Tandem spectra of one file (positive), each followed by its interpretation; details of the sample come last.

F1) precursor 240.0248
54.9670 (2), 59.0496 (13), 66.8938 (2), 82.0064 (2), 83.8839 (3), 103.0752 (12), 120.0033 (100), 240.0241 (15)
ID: Small ions: 103.0752 C5H11O2+. No formula scored well. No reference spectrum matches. Eluted at 2.2 min.

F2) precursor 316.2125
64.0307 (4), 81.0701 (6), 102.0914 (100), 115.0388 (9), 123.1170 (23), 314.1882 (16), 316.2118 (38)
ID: Likely formula C16H29NO5 ([M+H]+, ion C16H30NO5+). Eluted at 1.9 min.
Peak assignments: 81.0701 C6H9+ | 102.0914 C5H12NO+ | 115.0388 C5H7O3+ | 123.1170 C9H15+ | 316.2118 C16H30NO5+ precursor
Chance of each structure for C16H29NO5 [M+H]+: COC(=O)CCC(=O)OCCN1C(C)(C)CC(O)CC1(C)C 0.11 | CC1(C)CC(OC(=O)CCCC(=O)O)CC(C)(C)N1CCO (in silico) 0.03 | COC(=O)CCC(=O)OC1CC(C)(C)N(CCO)C(C)(C)C1 (in silico) 0.03 | something else 0.83

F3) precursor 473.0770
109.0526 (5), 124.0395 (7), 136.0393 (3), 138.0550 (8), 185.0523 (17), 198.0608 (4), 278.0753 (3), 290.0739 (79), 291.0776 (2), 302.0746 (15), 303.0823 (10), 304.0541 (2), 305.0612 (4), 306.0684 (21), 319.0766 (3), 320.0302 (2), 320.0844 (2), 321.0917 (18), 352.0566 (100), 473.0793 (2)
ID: Small ions: 138.0550 C7H8NO2+, 124.0395 C6H6NO2+. No formula scored well. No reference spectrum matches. Eluted at 2.8 min.

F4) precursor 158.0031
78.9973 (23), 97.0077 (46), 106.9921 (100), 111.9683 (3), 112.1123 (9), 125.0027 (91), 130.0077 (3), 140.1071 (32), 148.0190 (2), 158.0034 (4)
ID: No formula scored well. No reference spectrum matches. Eluted at 0.8 min.

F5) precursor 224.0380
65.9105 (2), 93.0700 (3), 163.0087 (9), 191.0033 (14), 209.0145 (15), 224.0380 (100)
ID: Likely formula C10H9NO3S ([M+H]+, ion C10H10NO3S+). Eluted at 2.5 min.
Peak assignments: 93.0700 C7H9+ | 163.0087 C8H5NOS+• | 191.0033 C9H5NO2S+• | 209.0145 C9H7NO3S+• | 224.0380 C10H10NO3S+ precursor

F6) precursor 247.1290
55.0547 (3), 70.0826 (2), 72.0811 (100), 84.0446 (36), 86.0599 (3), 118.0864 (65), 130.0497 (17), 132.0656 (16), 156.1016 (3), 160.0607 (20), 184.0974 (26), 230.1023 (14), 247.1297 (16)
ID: [M+H]+ of C10H18N2O5, probably gamma-glutamylvaline, CC(C)C(NC(=O)CCC(N)C(=O)O)C(=O)O. Class: Carboxylic acids and derivatives. Eluted at 0.4 min.
Peak assignments: 72.0811 C4H10N+ valine immonium | 84.0446 C4H6NO+ | 118.0864 C5H12NO2+ (piece *NC(C(=O)O)C(C)C) | 130.0497 C5H8NO3+ (piece *C(=O)CCC(N)C(=O)O) | 132.0656 C5H10NO3+ (piece *C(=O)CCC(N)C(=O)O) | 160.0607 C6H10NO4+ | 184.0974 C9H14NO3+ | 230.1023 C10H16NO5+ | 247.1297 C10H19N2O5+ precursor
Chance of each structure for C10H18N2O5 [M+H]+: gamma-glutamylvaline, CC(C)C(NC(=O)CCC(N)C(=O)O)C(=O)O 0.70 | 2-amino-5-[[(1S)-1-carboxybutyl]amino]-5-oxopentanoic acid, CCCC(NC(=O)CCC(N)C(=O)O)C(=O)O 0.04 | something else 0.26

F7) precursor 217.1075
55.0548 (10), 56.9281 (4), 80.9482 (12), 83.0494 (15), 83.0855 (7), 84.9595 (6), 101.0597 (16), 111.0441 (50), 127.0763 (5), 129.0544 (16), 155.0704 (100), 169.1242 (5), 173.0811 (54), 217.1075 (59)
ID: Likely formula C10H16O5 ([M+H]+, ion C10H17O5+). Eluted at 2.4 min.
Peak assignments: 55.0548 C4H7+ | 83.0494 C5H7O+ | 83.0855 C6H11+ | 101.0597 C5H9O2+ | 111.0441 C6H7O2+ | 127.0763 C7H11O2+ | 129.0544 C6H9O3+ | 155.0704 C8H11O3+ | 173.0811 C8H13O4+ | 217.1075 C10H17O5+ precursor
Chance of each structure: Lactone G (AA-DEG), O=C1CCCCC(=O)OCCOCCO1 as [M+H]+ 0.30 | bis(2-hydroxyethyl) hexanedioate, O=C(CCCCC(=O)OCCO)OCCO as [M+H-H2O]+ 0.17 | something else 0.53

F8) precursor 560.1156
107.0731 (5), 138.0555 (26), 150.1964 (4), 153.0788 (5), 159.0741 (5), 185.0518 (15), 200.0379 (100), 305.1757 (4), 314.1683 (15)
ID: Likely formula C22H23F2N3O10S ([M+H]+, ion C22H24F2N3O10S+). Eluted at 2.4 min.
Peak assignments: 200.0379 C8H10NO3S+
Chance of each structure for C22H23F2N3O10S [M+H]+: COc1ccnc(CS(=O)c2nc3ccc(OC(F)F)cc3n2C2OC(C(=O)O)C(O)C(O)C2O)c1OC (in silico) 0.17 | something else 0.83

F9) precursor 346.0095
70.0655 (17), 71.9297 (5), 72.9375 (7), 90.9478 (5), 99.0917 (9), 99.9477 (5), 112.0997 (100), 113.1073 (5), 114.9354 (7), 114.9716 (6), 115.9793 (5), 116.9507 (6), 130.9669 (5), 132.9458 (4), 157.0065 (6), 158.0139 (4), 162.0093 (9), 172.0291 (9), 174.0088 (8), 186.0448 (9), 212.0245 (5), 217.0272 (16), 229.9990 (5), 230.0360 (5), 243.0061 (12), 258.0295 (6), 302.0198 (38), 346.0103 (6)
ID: Losses from the precursor: CO2 to 302.0198. Small ions: 113.1073 C6H13N2+, 99.0917 C5H11N2+, 70.0655 C4H8N+. No formula scored well. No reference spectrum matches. Eluted at 0.4 min.

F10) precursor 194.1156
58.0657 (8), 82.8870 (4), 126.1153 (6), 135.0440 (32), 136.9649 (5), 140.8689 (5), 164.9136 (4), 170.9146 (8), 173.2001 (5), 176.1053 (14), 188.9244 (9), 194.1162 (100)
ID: Ion formula C9H17NNaO2+; adduct and structure open. A better scan would help confirm this. Eluted at 0.8 min.

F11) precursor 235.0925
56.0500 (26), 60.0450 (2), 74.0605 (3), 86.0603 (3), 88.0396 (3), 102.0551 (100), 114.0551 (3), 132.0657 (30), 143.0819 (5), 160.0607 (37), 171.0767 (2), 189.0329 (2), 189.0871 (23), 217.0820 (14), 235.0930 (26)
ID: [M+H]+ of C8H14N2O6, probably Ethylenediaminetriacetic acid, O=C(O)CNCCN(CC(=O)O)CC(=O)O. Eluted at 0.4 min.
Peak assignments: 56.0500 C3H6N+ | 102.0551 C4H8NO2+ (piece *CCNCC(=O)O) | 132.0657 C5H10NO3+ | 143.0819 C6H11N2O2+ | 160.0607 C6H10NO4+ (piece *CCN(CC(=O)O)CC(=O)O) | 189.0871 C7H13N2O4+ | 217.0820 C8H13N2O5+ | 235.0930 C8H15N2O6+ precursor
Chance of each structure for C8H14N2O6 [M+H]+: Ethylenediaminetriacetic acid, O=C(O)CNCCN(CC(=O)O)CC(=O)O 0.71 | something else 0.29

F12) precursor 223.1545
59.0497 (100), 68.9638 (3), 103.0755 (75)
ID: [M+H]+ of C10H22O5, probably Tetraglyme, COCCOCCOCCOCCOC. Eluted at 2.2 min.
Peak assignments: 59.0497 C3H7O+ | 103.0755 C5H11O2+ (piece *CCOCCOC)
Chance of each structure for C10H22O5 [M+H]+: Tetraglyme, COCCOCCOCCOCCOC 0.78 | something else 0.22

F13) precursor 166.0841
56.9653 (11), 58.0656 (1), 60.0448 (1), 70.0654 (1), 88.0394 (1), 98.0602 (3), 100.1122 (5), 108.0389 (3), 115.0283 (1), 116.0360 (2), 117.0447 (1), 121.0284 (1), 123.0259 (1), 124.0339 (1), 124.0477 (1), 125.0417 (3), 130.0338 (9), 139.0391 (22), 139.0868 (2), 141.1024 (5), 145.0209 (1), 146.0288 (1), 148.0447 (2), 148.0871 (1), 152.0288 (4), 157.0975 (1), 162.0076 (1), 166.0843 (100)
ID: Small ions: 98.0602 C5H8NO+, 58.0656 C3H8N+. No formula scored well. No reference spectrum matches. Eluted at 0.3 min.

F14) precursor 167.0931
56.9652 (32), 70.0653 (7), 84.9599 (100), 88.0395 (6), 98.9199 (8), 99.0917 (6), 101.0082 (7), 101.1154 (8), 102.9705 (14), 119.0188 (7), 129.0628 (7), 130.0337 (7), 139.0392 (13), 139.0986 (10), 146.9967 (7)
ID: Small ions: 99.0917 C5H11N2+, 88.0395 C3H6NO2+, 70.0653 C4H8N+. No formula scored well. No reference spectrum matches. Eluted at 0.3 min.

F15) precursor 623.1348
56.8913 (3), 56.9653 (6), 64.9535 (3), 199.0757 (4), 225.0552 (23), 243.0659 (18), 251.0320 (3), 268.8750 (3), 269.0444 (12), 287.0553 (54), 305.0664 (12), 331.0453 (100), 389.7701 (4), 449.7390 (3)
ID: Candidate ion formulas, none certain: C38H23O9+ 0.72. Top candidate: [M+H]+ of C38H22O9. If C38H23O9+: main product ions: 331.0453 C16H11O8+, 287.0553 C15H11O6+, 269.0444 C15H9O5+, 243.0659 C14H11O4+, 225.0552 C14H9O3+. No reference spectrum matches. Eluted at 0.3 min.

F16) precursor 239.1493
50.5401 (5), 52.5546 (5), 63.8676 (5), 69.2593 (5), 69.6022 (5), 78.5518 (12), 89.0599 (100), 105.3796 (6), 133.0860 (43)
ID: [M+H]+ of C10H22O6, probably pentaethylene glycol, OCCOCCOCCOCCOCCO. A better scan would help confirm this. Eluted at 0.6 min.
Peak assignments: 89.0599 C4H9O2+ (piece *CCOCCO) | 133.0860 C6H13O3+ (piece *CCOCCOCCO)
Chance of each structure for C10H22O6 [M+H]+: pentaethylene glycol, OCCOCCOCCOCCOCCO 0.83 | something else 0.17

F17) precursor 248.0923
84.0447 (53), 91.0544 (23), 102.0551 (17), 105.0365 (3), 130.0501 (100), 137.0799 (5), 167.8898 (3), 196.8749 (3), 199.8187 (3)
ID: Tentatively N-Phenylacetylglutamic acid, O=C(O)CCC(NC(=O)Cc1ccccc1)C(=O)O or a related isomer (C13H15NO5, [M+H-H2O]+). Eluted at 1.6 min.
Peak assignments: 84.0447 C4H6NO+ | 91.0544 C7H7+ | 102.0551 C4H8NO2+ | 130.0501 C5H8NO3+
Chance of each structure for C13H15NO5 [M+H-H2O]+: N-Phenylacetylglutamic acid, O=C(O)CCC(NC(=O)Cc1ccccc1)C(=O)O 0.43 | something else 0.57

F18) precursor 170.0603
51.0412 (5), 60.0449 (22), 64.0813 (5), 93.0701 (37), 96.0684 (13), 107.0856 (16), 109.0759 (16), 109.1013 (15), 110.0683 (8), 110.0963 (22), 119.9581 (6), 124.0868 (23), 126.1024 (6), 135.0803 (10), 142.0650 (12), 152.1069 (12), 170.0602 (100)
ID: Ion formula C11H8NO+; adduct and structure open. A better scan would help confirm this. Eluted at 0.7 min.

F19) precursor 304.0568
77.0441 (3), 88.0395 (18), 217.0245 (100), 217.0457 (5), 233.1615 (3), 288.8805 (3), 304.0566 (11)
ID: Best ion formula, uncertain: C13H10N3O6+. Eluted at 2.2 min.

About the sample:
Organism or sample type: Homo sapiens
Instrument: Q Exactive
Study design: Untargeted LC-MS/MS profiling of plasma from patients with osteoarthritis. The runs are individual patient samples together with pooled QC and blanks, with no comparison groups.
Clinical group: osteoarthritis
Material: plasma
Dataset: 05122022 Osteoarthritis plasma
Keywords: plasma, arthritis
